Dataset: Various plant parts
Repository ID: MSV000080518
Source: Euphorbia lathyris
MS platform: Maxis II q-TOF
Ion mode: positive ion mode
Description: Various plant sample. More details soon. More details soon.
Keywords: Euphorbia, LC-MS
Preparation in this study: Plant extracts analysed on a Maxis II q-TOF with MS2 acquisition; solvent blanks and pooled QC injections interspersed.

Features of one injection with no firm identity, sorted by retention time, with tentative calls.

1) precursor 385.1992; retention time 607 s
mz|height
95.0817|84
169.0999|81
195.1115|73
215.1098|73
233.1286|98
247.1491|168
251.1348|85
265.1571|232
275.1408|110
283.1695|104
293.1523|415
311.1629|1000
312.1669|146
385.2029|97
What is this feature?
Tentative composition C23H29O5+.
Annotated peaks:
- m/z 385.2029 precursor
- m/z 311.1629 C20H23O3+
- m/z 293.1523 C20H21O2+
- m/z 283.1695 C19H23O2+
- m/z 275.1408 C20H19O+
- m/z 265.1571 C19H21O+
- m/z 169.0999 C13H13+

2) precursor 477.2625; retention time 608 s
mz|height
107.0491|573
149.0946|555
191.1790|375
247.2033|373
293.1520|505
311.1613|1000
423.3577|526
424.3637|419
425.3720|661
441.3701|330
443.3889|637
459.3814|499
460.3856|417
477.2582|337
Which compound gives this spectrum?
Tentative composition C30H37O5+.
Annotated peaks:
- m/z 477.2582 precursor
- m/z 311.1613 C20H23O3+
- m/z 293.1520 C20H21O2+
- m/z 247.2033 C17H27O+
- m/z 191.1790 C14H23+
- m/z 149.0946 C10H13O+
- m/z 107.0491 C7H7O+

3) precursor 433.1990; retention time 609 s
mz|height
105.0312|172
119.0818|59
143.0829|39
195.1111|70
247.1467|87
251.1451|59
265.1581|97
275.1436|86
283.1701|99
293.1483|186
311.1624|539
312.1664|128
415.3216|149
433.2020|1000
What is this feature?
Unassigned.

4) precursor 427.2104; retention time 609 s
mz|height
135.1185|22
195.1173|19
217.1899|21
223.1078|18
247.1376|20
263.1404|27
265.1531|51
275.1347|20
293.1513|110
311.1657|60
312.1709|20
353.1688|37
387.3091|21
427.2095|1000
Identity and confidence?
Tentative composition C25H31O6+.

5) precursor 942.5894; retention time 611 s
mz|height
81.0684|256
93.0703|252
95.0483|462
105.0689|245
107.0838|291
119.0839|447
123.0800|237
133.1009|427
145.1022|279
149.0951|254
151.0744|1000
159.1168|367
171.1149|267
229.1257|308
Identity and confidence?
Small ions: 159.1168 C12H15+, 123.0800 C8H11O+, 105.0689 C8H9+, 93.0703 C7H9+.

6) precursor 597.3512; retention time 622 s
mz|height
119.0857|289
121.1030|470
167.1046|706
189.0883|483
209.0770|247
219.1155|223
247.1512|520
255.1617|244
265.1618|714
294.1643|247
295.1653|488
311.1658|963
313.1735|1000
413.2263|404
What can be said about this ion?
Small ions: 119.0857 C9H11+.

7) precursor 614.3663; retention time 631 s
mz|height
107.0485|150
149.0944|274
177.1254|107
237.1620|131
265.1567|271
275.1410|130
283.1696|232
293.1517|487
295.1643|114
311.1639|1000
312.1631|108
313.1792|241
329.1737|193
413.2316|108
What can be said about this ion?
Tentative composition C35H52NO8+.
Annotated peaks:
- m/z 413.2316 C25H33O5+
- m/z 329.1737 C20H25O4+
- m/z 313.1792 C20H25O3+
- m/z 312.1631 C12H26NO8+
- m/z 311.1639 C20H23O3+
- m/z 293.1517 C20H21O2+
- m/z 275.1410 C20H19O+
- m/z 265.1567 C19H21O+
- m/z 237.1620 C18H21+
- m/z 177.1254 C12H17O+
- m/z 149.0944 C10H13O+
- m/z 107.0485 C7H7O+

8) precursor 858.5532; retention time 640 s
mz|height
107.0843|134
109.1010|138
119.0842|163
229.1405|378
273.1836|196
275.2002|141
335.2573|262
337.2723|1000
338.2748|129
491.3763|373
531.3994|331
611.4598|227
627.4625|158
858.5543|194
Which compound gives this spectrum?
Small ions: 119.0842 C9H11+, 109.1010 C8H13+, 107.0843 C8H11+.

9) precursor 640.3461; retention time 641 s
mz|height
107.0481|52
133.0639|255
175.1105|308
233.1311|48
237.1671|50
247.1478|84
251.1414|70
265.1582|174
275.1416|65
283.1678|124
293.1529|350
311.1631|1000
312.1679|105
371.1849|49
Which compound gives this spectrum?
Tentative composition C36H50NO9+.
Annotated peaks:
- m/z 371.1849 C22H27O5+
- m/z 311.1631 C20H23O3+
- m/z 293.1529 C20H21O2+
- m/z 283.1678 C19H23O2+
- m/z 275.1416 C20H19O+
- m/z 265.1582 C19H21O+
- m/z 251.1414 C18H19O+
- m/z 247.1478 C19H19+
- m/z 237.1671 C11H25O5+
- m/z 233.1311 C18H17+
- m/z 175.1105 C12H15O+
- m/z 133.0639 C9H9O+
- m/z 107.0481 C7H7O+

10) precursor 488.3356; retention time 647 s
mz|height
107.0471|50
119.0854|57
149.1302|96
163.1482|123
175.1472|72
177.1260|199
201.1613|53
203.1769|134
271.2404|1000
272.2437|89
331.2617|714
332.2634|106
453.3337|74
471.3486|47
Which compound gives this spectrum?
Tentative composition C29H46NO5+.
Annotated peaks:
- m/z 331.2617 C22H35O2+
- m/z 271.2404 C20H31+
- m/z 203.1769 C15H23+
- m/z 177.1260 C12H17O+
- m/z 175.1472 C13H19+
- m/z 163.1482 C12H19+
- m/z 119.0854 C9H11+

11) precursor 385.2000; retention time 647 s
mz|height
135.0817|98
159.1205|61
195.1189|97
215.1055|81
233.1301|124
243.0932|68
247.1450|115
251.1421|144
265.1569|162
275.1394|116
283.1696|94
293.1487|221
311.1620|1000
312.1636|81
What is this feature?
Tentative composition C23H29O5+.
Annotated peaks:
- m/z 311.1620 C20H23O3+
- m/z 265.1569 C19H21O+
- m/z 251.1421 C18H19O+
- m/z 233.1301 C18H17+
- m/z 215.1055 C14H15O2+

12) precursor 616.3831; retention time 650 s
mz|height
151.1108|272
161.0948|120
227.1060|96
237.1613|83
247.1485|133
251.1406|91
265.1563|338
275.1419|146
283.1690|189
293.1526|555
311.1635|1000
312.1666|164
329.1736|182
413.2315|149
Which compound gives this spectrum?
Tentative composition C35H54NO8+.
Annotated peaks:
- m/z 413.2315 C25H33O5+
- m/z 329.1736 C20H25O4+
- m/z 311.1635 C20H23O3+
- m/z 293.1526 C20H21O2+
- m/z 283.1690 C19H23O2+
- m/z 275.1419 C20H19O+
- m/z 265.1563 C19H21O+
- m/z 251.1406 C18H19O+
- m/z 237.1613 C18H21+
- m/z 227.1060 C15H15O2+
- m/z 161.0948 C11H13O+
- m/z 151.1108 C10H15O+

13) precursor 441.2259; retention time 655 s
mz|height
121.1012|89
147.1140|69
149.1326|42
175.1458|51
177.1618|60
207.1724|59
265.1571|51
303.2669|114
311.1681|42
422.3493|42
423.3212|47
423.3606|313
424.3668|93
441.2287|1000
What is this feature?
Not annotated.

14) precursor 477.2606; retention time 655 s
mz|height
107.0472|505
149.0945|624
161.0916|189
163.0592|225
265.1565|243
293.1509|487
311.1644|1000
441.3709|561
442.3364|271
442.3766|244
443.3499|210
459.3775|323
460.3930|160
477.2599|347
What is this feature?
Tentative composition C30H37O5+.

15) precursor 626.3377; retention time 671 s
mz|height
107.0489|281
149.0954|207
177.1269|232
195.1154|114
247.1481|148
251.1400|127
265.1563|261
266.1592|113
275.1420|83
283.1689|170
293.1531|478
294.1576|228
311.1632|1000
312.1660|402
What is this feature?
C36H49O9+; most likely C36H48O9 as [M+H]+. No structure assigned. What was isolated is the M+1 isotope of that ion.
